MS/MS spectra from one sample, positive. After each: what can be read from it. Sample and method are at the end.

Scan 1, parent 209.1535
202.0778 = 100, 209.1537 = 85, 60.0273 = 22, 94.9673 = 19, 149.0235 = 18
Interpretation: Best ion formula, uncertain: C13H21O2+. The spectrum may be mixed. Retention time: 1762 s. Collision energy 21.

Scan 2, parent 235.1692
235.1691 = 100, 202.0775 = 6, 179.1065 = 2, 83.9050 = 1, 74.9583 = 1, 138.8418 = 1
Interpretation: Best ion formula, uncertain: C15H23O2+. This scan alone may not settle the call. Retention time: 1762 s. Collision energy 21.

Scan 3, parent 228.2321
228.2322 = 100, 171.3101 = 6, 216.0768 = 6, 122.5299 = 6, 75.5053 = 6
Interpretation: The ion is C14H30NO+. This scan alone may not settle the call. Retention time: 1766 s. Collision energy 21.

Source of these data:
Species: Homo sapiens; human cytomegalovirus
Acquired on: Thermo Orbitrap Exploris 240
Study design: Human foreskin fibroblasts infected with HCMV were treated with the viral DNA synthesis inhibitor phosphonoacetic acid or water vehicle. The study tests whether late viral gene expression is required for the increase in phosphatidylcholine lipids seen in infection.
Time: 72 hours post infection
Treatment: HCMV infection with vehicle (water)
Strain: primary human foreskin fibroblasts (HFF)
Method: positive mode, reversed phase C18
Material: cultured primary fibroblast cells
Title: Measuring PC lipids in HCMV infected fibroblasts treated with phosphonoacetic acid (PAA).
